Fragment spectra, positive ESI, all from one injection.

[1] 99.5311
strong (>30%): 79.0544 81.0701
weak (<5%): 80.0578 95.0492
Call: Unknown. Retention time: 5.1 min.

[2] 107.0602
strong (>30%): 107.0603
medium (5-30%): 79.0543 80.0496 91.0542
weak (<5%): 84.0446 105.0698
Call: The ion is C6H7N2+. Another ion of the same compound would help confirm this. Retention time: 10.9 min.

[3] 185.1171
strong (>30%): 83.0856 [C6H11+] 84.9598 97.1012 [C7H13+ (C3H4O3 lost)] 107.0853 [C8H11+ (C2H6O3 lost)] 125.0598 [C7H9O2+ (C3H8O lost)] 125.0960 [C8H13O+ (C2H4O2 lost)] 157.1010
medium (5-30%): 79.0544 [C6H7+] 81.0701 [C6H9+] 83.0495 [C5H7O+] 91.0542 [C7H7+ (C3H10O3 lost)] 93.0700 [C7H9+ (C3H8O3 lost)] 95.0489 [C6H7O+ (C4H10O2 lost)] 95.0855 [C7H11+ (C3H6O3 lost)] 97.0650 [C6H9O+ (C4H8O2 lost)] 102.9701 109.0647 [C7H9O+ (C3H8O2 lost)] 111.0442 [C6H7O2+ (C4H10O lost)] 111.0804 [C7H11O+ (C3H6O2 lost)] 120.9808 121.1014 [C9H13+ (CH2O2 + H2O lost)] 123.0805 [C8H11O+ (C2H6O2 lost)] 129.0700 135.0805 [C9H11O+ (CH6O2 lost)] 139.0755 [C8H11O2+ (C2H6O lost)] 139.1118 [C9H15O+ (CH2O2 lost)] 142.0777 143.0856 143.9969 149.0959 [C10H13O+ (2 H2O lost)] 153.0912 [C9H13O2+ (CH4O lost)] 157.0651 162.0072 167.0705 167.1066 [C10H15O2+ (H2O lost)] 170.1087
Call: The ion is C10H17O3+. Confidence 1.00. Retention time: 5.6 min.

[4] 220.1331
strong (>30%): 220.1333 [precursor]
medium (5-30%): 188.1069 [C12H14NO+ (CH4O lost)] 202.1224 [C13H16NO+ (H2O lost)]
weak (<5%): 98.0965 [C6H12N+] 132.0808 [C9H10N+ (C4H8O2 lost)] 138.1280 [C9H16N+ (C4H2O2 lost)] 142.0496 145.0888 160.0867 160.1116 [C11H14N+ (C2H4O2 lost)] 164.1064 [C10H14NO+ (C3H4O lost)] 174.0546 174.0901 174.1276 [C12H16N+ (CH2O2 lost)] 176.1061 [C11H14NO+ (C2H4O lost)] 190.0855 [C11H12NO2+ (C2H6 lost)] 192.1011 [C11H14NO2+ (C2H4 lost)] 202.0487 202.0864 202.1592 205.1098 [C12H15NO2+•]
Call: Likely formula C13H17NO2 ([M+H]+, ion C13H18NO2+). Confidence 0.83. Retention time: 3.6 min.

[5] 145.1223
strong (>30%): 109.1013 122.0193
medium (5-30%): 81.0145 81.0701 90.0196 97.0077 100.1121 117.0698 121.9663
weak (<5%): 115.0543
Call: Likely formula C8H16O2 ([M+H]+, ion C8H17O2+). Retention time: 4.4 min.

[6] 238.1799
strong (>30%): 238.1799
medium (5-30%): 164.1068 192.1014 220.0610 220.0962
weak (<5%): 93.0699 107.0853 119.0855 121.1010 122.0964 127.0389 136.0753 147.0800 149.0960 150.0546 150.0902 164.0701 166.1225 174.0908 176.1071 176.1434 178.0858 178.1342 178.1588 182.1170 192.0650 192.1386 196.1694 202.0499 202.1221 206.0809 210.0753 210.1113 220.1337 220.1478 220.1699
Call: Best ion formula, uncertain: C14H24NO2+. This scan alone may not settle the call. Retention time: 3.1 min.

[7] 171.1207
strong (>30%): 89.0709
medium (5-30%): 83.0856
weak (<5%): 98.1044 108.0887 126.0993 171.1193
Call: The ion is C9H16NO2+. The selected precursor is its M+1 isotope peak. Retention time: 5.6 min.

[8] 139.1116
strong (>30%): 139.1118 [precursor]
medium (5-30%): 83.0493 [C5H7O+ (C4H8 lost)] 93.0699 [C7H9+ (C2H6O lost)] 97.0648 [C6H9O+ (C3H6 lost)] 97.9913 116.0019 121.1012 [C9H13+ (H2O lost)]
weak (<5%): 79.0544 [C6H7+ (C3H8O lost)] 81.0701 [C6H9+ (C3H6O lost)] 83.0857 [C6H11+ (C3H4O lost)] 91.0544 [C7H7+ (C2H8O lost)] 95.0491 [C6H7O+ (C3H8 lost)] 95.0856 [C7H11+ (C2H4O lost)] 97.1010 [C7H13+ (C2H2O lost)] 105.0699 [C8H9+ (CH6O lost)] 111.0439 111.0805 [C7H11O+ (C2H4 lost)] 121.0285 121.0651 134.0125
Call: The ion is C9H15O+. Confidence 1.00. Retention time: 6.9 min.

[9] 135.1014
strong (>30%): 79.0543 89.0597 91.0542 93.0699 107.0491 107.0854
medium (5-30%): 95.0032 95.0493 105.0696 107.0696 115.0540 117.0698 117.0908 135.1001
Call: Tentatively 2-(2-Ethoxyethoxy)ethanol, CCOCCOCCO (C6H14O3, [M+H]+). Retention time: 2.2 min.

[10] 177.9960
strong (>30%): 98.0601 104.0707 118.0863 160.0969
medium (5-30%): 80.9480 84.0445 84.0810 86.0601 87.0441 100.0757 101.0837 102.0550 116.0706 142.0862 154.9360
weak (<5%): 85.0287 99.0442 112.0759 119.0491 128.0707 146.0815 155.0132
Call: No confident match or formula. Retention time: 0.6 min.

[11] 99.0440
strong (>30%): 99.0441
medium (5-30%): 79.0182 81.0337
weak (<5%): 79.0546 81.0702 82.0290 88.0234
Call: Likely formula C5H6O2 ([M+H]+, ion C5H7O2+). Retention time: 1.7 min.

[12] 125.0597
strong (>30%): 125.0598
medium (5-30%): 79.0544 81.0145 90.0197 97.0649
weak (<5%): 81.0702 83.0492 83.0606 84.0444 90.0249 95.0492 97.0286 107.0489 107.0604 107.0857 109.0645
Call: Best ion formula, uncertain: C7H9O2+. Retention time: 4.5 min.

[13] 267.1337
strong (>30%): 221.1293 [C12H17N2O2+ (CH2O2 lost)] 249.1245 250.1073 [C13H16NO4+ (NH3 lost)] 267.1347 [precursor]
medium (5-30%): 89.0597 [C4H9O2+] 105.0697 [C8H9+] 107.0857 [C8H11+] 119.0856 [C9H11+] 123.0801 [C8H11O+] 124.0757 [C7H10NO+] 133.0860 [C6H13O3+] 133.1013 [C10H13+] 138.0914 [C8H12NO+] 147.0804 [C10H11O+] 152.1074 [C9H14NO+] 159.1169 [C12H15+] 161.0959 [C11H13O+] 163.0752 [C10H11O2+] 175.0753 [C11H11O2+ (C2H8N2O2 lost)] 175.1114 [C12H15O+ (CH4N2O3 lost)] 176.1071 [C11H14NO+ (C2H5NO3 lost)] 177.0906 [C11H13O2+ (C2H6N2O2 lost)] 178.1222 [C11H16NO+ (C2H3NO3 lost)] 189.0907 [C12H13O2+ (CH6N2O2 lost)] 194.0810 [C10H12NO3+ (C3H7NO lost)] 203.0695 [C12H11O3+ (CH8N2O lost)] 203.1044 204.1020 [C12H14NO2+ (CH5NO2 lost)] 206.1176 [C12H16NO2+ (CH3NO2 lost)] 208.0961 [C11H14NO3+ (C2H5NO lost)] 221.0798 222.1127 [C12H16NO3+ (CH3NO lost)] 232.0977 [C13H14NO3+ (H2O + NH3 lost)] 235.1093 235.9706 249.1631
Call: Likely formula C13H18N2O4 ([M+H]+, ion C13H19N2O4+). Confidence 0.72. Retention time: 3.6 min.

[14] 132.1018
strong (>30%): 86.0965 [C5H12N+ (CH2O2 lost)]
medium (5-30%): 79.0180 88.0044 88.0232 89.0020 97.0096 98.0073 122.0193 132.1019 [precursor]
weak (<5%): 77.0074 97.0285 99.0032 100.0393 115.0391 115.0752 [C6H11O2+ (NH3 lost)] 115.9642 117.9596
Call: Tentatively Leucine, CC(C)CC(N)C(=O)O or a related isomer (C6H13NO2, [M+H]+). Likely class: Carboxylic acids and derivatives. Confidence 0.64. Retention time: 1.0 min.
Structure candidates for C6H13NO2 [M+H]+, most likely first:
- Leucine, CC(C)CC(N)C(=O)O, p=64%
- Isoleucine, CCC(C)C(N)C(=O)O, p=8%
- something else, p=28%

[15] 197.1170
strong (>30%): 109.1012 [C8H13+ (C3H4O3 lost)] 152.1433
medium (5-30%): 81.0700 [C6H9+] 93.0699 [C7H9+] 107.0855 [C8H11+ (C3H6O3 lost)] 123.0803 [C8H11O+ (C3H6O2 lost)] 133.1012 [C10H13+ (CH2O2 + H2O lost)] 135.1168 [C10H15+ (CH2O3 lost)] 137.0599 [C8H9O2+ (C3H8O lost)] 137.0961 [C9H13O+ (C2H4O2 lost)] 151.1121 [C10H15O+ (CH2O2 lost)] 161.0960 [C11H13O+ (2 H2O lost)] 165.0910 [C10H13O2+ (CH4O lost)] 179.1067 [C11H15O2+ (H2O lost)] 197.1171 [precursor]
weak (<5%): 95.0491 95.0855 [C7H11+] 105.0700 109.0651 [C7H9O+ (C4H8O2 lost)] 119.0854 [C9H11+ (C2H6O3 lost)]
Call: The ion is C11H17O3+. This scan alone may not settle the call. Confidence 0.98. Retention time: 6.5 min.

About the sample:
Acquired on: Q Exactive
Study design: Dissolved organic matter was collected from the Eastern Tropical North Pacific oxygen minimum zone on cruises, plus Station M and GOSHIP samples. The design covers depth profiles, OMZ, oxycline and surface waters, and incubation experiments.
Sample: method: C18 reverse phase, Q Exactive, positive ESI; run type: pooled QC
Dataset: Lab ETNP 2017 and 2018
